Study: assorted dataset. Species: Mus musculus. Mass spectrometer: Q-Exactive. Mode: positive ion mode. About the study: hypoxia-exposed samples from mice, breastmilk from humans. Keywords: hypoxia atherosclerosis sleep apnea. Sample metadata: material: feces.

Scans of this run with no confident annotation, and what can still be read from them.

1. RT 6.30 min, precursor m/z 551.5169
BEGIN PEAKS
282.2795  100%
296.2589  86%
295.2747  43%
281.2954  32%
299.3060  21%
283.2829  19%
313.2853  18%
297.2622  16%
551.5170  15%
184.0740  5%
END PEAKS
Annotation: Tentative composition C34H67N2O3+.
Peak formulas, by exact mass: 551.5170: C34H67N2O3+ precursor | 313.2853: C18H37N2O2+ | 299.3060: C18H39N2O+ | 296.2589: C18H34NO2+ | 295.2747: C18H35N2O+ | 282.2795: C18H36NO+ | 281.2954: C18H37N2+

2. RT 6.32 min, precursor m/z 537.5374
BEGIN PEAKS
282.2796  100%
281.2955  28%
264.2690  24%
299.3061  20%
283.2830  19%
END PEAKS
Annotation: Tentative composition C34H69N2O2+.
Peak formulas, by exact mass: 299.3061: C18H39N2O+ | 282.2796: C18H36NO+ | 281.2955: C18H37N2+ | 264.2690: C18H34N+
Possible structures for C34H68N2O2 [M+H]+ (probability): N-[2-(hexadecanoylamino)ethyl]hexadecanamide, CCCCCCCCCCCCCCCC(=O)NCCNC(=O)CCCCCCCCCCCCCCC, p=0.33 | N-(2-aminoethyl)-N-hexadecanoylhexadecanamide, CCCCCCCCCCCCCCCC(=O)N(CCN)C(=O)CCCCCCCCCCCCCCC, p=0.04 | something else, p=0.63

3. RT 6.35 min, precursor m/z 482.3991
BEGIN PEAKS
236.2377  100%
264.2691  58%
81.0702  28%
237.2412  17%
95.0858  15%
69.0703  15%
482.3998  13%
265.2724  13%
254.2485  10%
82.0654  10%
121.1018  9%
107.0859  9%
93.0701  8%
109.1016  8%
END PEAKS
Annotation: Tentative formulas, best first: C32H52NO2+, score 0.66. If C32H52NO2+: fragment formulas: 264.2691 C18H34N+, 254.2485 C16H32NO+, 236.2377 C16H30N+, 121.1018 C9H13+, 109.1016 C8H13+, 107.0859 C8H11+, 95.0858 C7H11+, 93.0701 C7H9+, 82.0654 C5H8N+, 81.0702 C6H9+, 69.0703 C5H9+. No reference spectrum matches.

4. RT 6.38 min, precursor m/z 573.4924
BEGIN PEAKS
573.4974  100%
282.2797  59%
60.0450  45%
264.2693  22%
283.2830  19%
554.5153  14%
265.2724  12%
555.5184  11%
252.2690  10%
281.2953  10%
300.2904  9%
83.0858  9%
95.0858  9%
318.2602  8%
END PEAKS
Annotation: Fragments with one fitting formula: 95.0858 C7H11+, 83.0858 C6H11+, 60.0450 C2H6NO+. No formula scored well. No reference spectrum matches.

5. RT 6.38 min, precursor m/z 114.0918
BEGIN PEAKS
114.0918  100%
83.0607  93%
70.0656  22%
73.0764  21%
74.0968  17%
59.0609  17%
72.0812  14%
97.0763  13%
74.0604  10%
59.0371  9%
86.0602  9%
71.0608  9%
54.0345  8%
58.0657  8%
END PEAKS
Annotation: Ion C6H12NO+, likely [M+H]+ of C6H11NO; structure open.

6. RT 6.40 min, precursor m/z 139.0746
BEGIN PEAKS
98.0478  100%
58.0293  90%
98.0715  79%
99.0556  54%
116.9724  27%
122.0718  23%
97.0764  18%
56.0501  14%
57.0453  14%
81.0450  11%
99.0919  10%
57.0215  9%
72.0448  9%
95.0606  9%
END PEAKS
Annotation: Fragments with one fitting formula: 122.0718 C6H8N3+, 99.0556 C4H7N2O+, 98.0715 C4H8N3+, 97.0764 C5H9N2+, 95.0606 C5H7N2+, 81.0450 C4H5N2+, 72.0448 C3H6NO+. No formula scored well. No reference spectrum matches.

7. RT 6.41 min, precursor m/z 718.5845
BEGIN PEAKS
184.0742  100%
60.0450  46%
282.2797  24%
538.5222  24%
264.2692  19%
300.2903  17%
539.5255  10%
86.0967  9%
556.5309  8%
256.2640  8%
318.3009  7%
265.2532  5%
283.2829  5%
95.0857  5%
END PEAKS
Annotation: Mass differences fit C6H12O6 to 538.5222. Tentative formulas, best first: C40H80NO9+, score 0.85. The first would be C40H79NO9 as [M+H]+. If C40H80NO9+: peaks explained: 556.5309 C34H70NO4+, 538.5222 C34H68NO3+, 318.3009 C18H40NO3+, 300.2903 C18H38NO2+, 282.2797 C18H36NO+, 265.2532 C18H33O+, 264.2692 C18H34N+, 256.2640 C16H34NO+, 95.0857 C7H11+, 86.0967 C5H12N+, 60.0450 C2H6NO+. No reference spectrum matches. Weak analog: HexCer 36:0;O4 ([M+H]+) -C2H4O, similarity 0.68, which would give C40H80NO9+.

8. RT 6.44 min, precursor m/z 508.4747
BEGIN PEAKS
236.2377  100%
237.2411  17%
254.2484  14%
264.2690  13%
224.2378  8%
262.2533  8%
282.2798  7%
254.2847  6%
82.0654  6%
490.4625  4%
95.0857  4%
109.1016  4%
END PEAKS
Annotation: Tentatively the lipid Cer 32:2;O2 (C32H61NO3, [M+H]+).
Peak formulas, by exact mass: 490.4625: C32H60NO2+ | 282.2798: C18H36NO+ | 264.2690: C18H34N+ | 262.2533: C18H32N+ | 254.2847: C17H36N+ | 254.2484: C16H32NO+ | 236.2377: C16H30N+ | 224.2378: C15H30N+ | 109.1016: C8H13+ | 95.0857: C7H11+ | 82.0654: C5H8N+

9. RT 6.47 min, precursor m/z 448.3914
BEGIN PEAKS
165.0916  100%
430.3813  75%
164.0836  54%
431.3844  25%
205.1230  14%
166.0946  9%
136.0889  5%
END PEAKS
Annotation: Mass differences fit H2O to 430.3813. Tentative formulas, best first: C27H50N3O2+, score 0.72. The first would be C27H49N3O2 as [M+H]+. If C27H50N3O2+: assigned ions: 430.3813 C27H48N3O+, 205.1230 C13H17O2+, 165.0916 C10H13O2+. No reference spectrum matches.

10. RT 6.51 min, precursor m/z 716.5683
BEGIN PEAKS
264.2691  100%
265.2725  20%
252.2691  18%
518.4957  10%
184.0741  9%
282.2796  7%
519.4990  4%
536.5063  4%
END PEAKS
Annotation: Likely the lipid HexCer 34:1;O3 (C40H77NO9, [M+H]+).
Peak formulas, by exact mass: 536.5063: C34H66NO3+ | 518.4957: C34H64NO2+ | 282.2796: C18H36NO+ | 264.2691: C18H34N+ | 252.2691: C17H34N+

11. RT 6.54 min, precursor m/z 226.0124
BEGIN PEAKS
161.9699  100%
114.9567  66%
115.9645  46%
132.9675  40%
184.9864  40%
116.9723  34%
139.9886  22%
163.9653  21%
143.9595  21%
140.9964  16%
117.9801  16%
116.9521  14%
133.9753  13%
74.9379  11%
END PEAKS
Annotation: Reads as inorganic or metal-containing ion.

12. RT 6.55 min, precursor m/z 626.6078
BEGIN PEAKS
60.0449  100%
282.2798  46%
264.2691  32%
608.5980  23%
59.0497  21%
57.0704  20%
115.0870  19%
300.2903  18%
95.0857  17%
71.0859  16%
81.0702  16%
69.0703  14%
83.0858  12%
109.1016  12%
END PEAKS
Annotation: Tentatively the lipid Cer 39:0;O3 (C39H79NO4, [M+H]+).
Peak formulas, by exact mass: 608.5980: C39H78NO3+ | 300.2903: C18H38NO2+ | 282.2798: C18H36NO+ | 264.2691: C18H34N+ | 109.1016: C8H13+ | 95.0857: C7H11+ | 83.0858: C6H11+ | 81.0702: C6H9+ | 71.0859: C5H11+ | 69.0703: C5H9+ | 60.0449: C2H6NO+ | 59.0497: C3H7O+ | 57.0704: C4H9+

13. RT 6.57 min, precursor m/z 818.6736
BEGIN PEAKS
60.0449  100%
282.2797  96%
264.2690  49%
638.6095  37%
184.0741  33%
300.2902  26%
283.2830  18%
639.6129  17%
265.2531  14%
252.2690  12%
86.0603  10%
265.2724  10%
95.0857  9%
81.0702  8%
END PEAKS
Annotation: Mass differences fit C6H12O6 to 638.6095. Fragments with one fitting formula: 95.0857 C7H11+, 86.0603 C4H8NO+, 81.0702 C6H9+, 60.0449 C2H6NO+. No formula scored well. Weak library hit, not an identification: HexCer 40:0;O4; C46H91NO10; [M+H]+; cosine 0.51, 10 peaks.

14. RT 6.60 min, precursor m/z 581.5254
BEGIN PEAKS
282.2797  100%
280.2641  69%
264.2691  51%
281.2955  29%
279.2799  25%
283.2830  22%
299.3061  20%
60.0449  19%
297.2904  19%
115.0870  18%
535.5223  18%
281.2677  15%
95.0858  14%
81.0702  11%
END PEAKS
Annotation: Tentative composition C35H69N2O4+.
Peak formulas, by exact mass: 535.5223: C34H67N2O2+ | 299.3061: C18H39N2O+ | 297.2904: C18H37N2O+ | 282.2797: C18H36NO+ | 281.2955: C18H37N2+ | 280.2641: C18H34NO+ | 279.2799: C18H35N2+ | 264.2691: C18H34N+ | 115.0870: C5H11N2O+ | 95.0858: C7H11+ | 81.0702: C6H9+ | 60.0449: C2H6NO+

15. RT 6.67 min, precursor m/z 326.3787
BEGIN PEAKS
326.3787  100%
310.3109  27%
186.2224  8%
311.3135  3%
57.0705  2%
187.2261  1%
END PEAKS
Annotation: The ion is C22H48N+.
